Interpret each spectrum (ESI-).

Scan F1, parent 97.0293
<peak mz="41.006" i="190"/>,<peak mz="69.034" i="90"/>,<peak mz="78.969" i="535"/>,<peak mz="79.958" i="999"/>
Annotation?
Ion formula C5H5O2-; adduct and structure open. May be an in-source fragment. Some main peaks are unassigned, so the spectrum may be mixed. Eluted at 66 s. Energy setting: 30.

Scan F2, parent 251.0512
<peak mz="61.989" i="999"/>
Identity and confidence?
Ion formula probably C7H11N2O8-. Confidence 0.58. The spectrum may be mixed. Eluted at 66 s. Energy setting: 30.

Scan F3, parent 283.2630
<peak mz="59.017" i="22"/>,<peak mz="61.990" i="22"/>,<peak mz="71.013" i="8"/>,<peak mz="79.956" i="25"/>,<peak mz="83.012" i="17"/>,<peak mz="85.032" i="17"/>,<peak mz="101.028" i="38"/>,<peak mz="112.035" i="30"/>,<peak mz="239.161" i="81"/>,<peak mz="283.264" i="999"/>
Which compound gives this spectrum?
Ion formula C18H35O2-; adduct and structure open. A better scan would help confirm this. Eluted at 67 s. Energy setting: 30.

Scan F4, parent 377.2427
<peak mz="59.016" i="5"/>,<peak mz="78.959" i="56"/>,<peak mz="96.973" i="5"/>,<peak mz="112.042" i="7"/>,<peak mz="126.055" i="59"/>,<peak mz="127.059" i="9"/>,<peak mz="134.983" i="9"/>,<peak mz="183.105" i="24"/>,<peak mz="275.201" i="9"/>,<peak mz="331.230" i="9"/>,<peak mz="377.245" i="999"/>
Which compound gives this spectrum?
Ion formula C19H38O5P-; adduct and structure open. A better scan would help confirm this. Eluted at 67 s. Energy setting: 30.

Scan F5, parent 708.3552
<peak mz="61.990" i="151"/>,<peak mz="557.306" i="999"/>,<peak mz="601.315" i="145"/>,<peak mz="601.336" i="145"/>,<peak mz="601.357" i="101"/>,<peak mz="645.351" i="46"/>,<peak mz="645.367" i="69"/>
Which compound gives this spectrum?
Tentative formulas, best first: C36H54NO13- (100% of fragment height). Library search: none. Eluted at 67 s. Energy setting: 30.

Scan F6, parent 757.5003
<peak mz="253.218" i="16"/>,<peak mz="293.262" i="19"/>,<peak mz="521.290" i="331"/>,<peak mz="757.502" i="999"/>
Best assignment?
Tentative formulas, best first: C36H73N2O14- (91% of fragment height). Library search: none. Eluted at 67 s. Energy setting: 30.

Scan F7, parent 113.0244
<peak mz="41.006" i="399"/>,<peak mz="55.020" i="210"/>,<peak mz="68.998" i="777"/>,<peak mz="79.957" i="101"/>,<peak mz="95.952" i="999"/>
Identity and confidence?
Ion formula C5H5O3-; adduct and structure open. Some main peaks are unassigned, so the spectrum may be mixed. Eluted at 67 s. Energy setting: 30.

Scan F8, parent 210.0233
<peak mz="42.000" i="276"/>,<peak mz="59.014" i="962"/> C2H3O2-,<peak mz="60.017" i="439"/>,<peak mz="61.989" i="428"/>,<peak mz="78.034" i="730"/> C5H4N-,<peak mz="83.000" i="323"/>,<peak mz="86.992" i="375"/> C3H3OS-,<peak mz="95.048" i="484"/> C6H7O-,<peak mz="102.029" i="286"/>,<peak mz="118.031" i="334"/>,<peak mz="139.038" i="362"/> C7H7O3- (loss of C2HNS),<peak mz="146.026" i="999"/>,<peak mz="165.001" i="334"/> C8H5O2S- (loss of CH3NO),<peak mz="180.010" i="285"/>
What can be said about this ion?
Ion formula probably C9H8NO3S-. A better scan would help confirm this. Confidence 0.75. Eluted at 67 s. Energy setting: 30.

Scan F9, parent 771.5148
<peak mz="253.218" i="14"/> C16H29O2-,<peak mz="307.258" i="13"/>,<peak mz="535.305" i="268"/> C26H48O9P-,<peak mz="737.445" i="12"/>,<peak mz="771.518" i="999"/> C42H76O10P- precursor
Annotation?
C42H76O10P-; most likely C42H77O10P as [M-H]-. No structure assigned. A better scan would help confirm this. Confidence 0.81. Eluted at 67 s. Energy setting: 30.

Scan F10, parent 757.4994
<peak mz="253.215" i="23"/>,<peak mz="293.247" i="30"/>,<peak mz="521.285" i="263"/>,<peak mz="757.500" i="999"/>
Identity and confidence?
Tentative formulas, best first: C41H74O10P- (84% of fragment height); C48H69O7- (84% of fragment height). If right, neutral C41H75O10P, [M-H]-. If C41H74O10P-: fragment formulas: 521.285 C25H46O9P-, 293.247 C19H33O2-, 253.215 C16H29O2-. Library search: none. Eluted at 68 s. Energy setting: 30.

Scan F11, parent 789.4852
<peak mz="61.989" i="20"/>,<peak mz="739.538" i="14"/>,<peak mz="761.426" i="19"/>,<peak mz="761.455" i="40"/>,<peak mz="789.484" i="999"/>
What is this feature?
Ion formula probably C41H74O12P-. Another ion of the same compound would help confirm this. Eluted at 68 s. Energy setting: 30.

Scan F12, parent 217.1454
<peak mz="41.003" i="110"/> C2HO-,<peak mz="43.021" i="75"/>,<peak mz="44.998" i="269"/> CHO2-,<peak mz="59.014" i="330"/> C2H3O2-,<peak mz="69.034" i="95"/> C4H5O-,<peak mz="70.029" i="48"/>,<peak mz="71.013" i="410"/> C3H3O2-,<peak mz="78.920" i="51"/>,<peak mz="84.045" i="210"/>,<peak mz="96.959" i="56"/>,<peak mz="99.009" i="455"/> C4H3O3-,<peak mz="127.077" i="999"/> C7H11O2- (loss of C4H10O2),<peak mz="141.092" i="340"/> C8H13O2- (loss of C3H8O2),<peak mz="156.995" i="215"/>
What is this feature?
Ion formula C11H21O4-; adduct and structure open. A better scan would help confirm this. Confidence 0.92. The spectrum may be mixed. Eluted at 68 s. Energy setting: 30.

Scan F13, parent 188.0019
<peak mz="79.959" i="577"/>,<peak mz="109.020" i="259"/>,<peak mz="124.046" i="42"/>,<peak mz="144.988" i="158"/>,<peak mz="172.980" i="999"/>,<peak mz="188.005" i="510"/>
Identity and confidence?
Tentative formulas, best first: C6H6NO4S- (65% of fragment height). If right, neutral C6H7NO4S, [M-H]-. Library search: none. Eluted at 69 s. Energy setting: 30.

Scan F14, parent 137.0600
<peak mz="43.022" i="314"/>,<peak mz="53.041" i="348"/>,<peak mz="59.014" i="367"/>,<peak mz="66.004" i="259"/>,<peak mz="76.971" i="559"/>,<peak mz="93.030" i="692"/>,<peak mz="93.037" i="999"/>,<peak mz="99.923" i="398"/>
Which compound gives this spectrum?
Ion formula C8H9O2-; adduct and structure open. A better scan would help confirm this. Some main peaks are unassigned, so the spectrum may be mixed. Eluted at 70 s. Energy setting: 30.

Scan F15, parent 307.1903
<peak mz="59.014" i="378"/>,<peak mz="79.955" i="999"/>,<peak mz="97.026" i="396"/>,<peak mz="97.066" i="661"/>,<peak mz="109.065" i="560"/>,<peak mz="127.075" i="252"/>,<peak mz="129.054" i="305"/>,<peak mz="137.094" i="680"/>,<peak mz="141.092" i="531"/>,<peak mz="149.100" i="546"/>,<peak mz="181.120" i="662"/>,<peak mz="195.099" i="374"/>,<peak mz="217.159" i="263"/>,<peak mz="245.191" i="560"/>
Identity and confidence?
Ion formula probably C18H27O4-. Eluted at 70 s. Energy setting: 30.

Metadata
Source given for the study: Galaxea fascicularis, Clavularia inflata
MS platform: ABI Sciex 6600 TripleTOF
Preparation in this study: Frozen holobiont ground, extracted with methanol/acetonitrile/water (2:2:1), dried, reconstituted in acetonitrile/water; HILIC (BEH Amide) LC-MS/MS on TripleTOF 6600, IDA, positive and negative modes.
Time: 72 h
Material: whole coral holobiont
Treatment: heat stress (33 °C)
Method: HILIC, negative mode
Dataset: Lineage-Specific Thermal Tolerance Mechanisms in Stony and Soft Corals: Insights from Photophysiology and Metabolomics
